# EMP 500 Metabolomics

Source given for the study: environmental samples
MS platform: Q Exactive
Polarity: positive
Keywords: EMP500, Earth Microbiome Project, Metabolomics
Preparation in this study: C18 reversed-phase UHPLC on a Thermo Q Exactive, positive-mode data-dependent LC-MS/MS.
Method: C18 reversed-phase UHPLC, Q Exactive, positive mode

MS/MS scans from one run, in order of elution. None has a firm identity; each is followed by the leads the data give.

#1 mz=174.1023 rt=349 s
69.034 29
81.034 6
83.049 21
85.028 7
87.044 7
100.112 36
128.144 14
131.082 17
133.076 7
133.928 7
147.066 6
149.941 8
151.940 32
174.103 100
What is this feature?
Small ions: 133.076 C8H9N2+. No confident formula. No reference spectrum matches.

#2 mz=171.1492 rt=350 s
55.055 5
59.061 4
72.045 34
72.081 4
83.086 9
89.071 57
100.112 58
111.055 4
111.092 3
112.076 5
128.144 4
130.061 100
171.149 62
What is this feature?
C9H19N2O+; most likely C9H18N2O as [M+H]+. No structure assigned. Confidence 0.92.
Peaks: 55.055 = C4H7+ (loss of C5H12N2O) | 59.061 = C2H7N2+ (loss of C7H12O) | 72.045 = C3H6NO+ (loss of C6H13N) | 83.086 = C6H11+ (loss of C3H8N2O) | 89.071 = C3H9N2O+ (loss of C6H10) | 100.112 = C6H14N+ (loss of C3H5NO) | 112.076 = C6H10NO+ (loss of C3H9N) | 171.149 = C9H19N2O+ precursor

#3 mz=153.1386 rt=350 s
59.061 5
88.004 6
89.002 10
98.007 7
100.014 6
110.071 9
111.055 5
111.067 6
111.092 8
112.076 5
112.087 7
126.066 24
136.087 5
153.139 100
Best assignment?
Ion formula probably C9H17N2+. This scan alone may not settle the call.

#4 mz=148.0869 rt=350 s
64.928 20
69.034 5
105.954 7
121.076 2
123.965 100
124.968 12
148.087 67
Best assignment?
Composition C8H10N3+; not identified further. This scan alone may not settle the call. Some main peaks are unassigned, so the spectrum may be mixed.

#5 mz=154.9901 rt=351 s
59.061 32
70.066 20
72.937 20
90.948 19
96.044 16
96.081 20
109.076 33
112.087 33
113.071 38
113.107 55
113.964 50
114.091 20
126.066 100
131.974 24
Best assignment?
Reads as iron adduct ion (FeC4H7N2O+). Confidence 0.93.

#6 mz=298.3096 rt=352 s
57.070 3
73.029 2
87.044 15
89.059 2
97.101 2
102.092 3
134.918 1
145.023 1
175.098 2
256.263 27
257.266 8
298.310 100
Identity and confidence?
Ion formula probably C19H40NO+. This scan alone may not settle the call. Confidence 0.86.
Candidates for C19H39NO [M+H]+, with the chance of each: Tridemorph, CCCCCCCCCCCCCN1CC(C)OC(C)C1 0.24 | N-octadecylformamide, CCCCCCCCCCCCCCCCCCNC=O 0.04 | nonadecanamide, CCCCCCCCCCCCCCCCCCC(N)=O 0.03 | something else 0.69
Peaks: 57.070 = C4H9+ | 97.101 = C7H13+ | 102.092 = C5H12NO+ (loss of C14H28) | 256.263 = C16H34NO+ (loss of C3H6) | 298.310 = C19H40NO+ precursor

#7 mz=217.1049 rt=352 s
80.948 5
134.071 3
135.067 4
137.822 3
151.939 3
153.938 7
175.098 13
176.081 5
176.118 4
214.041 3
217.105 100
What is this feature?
Likely inorganic or metal-containing ion. This scan alone may not settle the call. Confidence 0.78.

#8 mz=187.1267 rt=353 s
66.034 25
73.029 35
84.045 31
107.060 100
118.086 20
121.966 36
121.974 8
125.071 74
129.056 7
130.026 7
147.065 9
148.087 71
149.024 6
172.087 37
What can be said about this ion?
No confident formula. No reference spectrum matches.
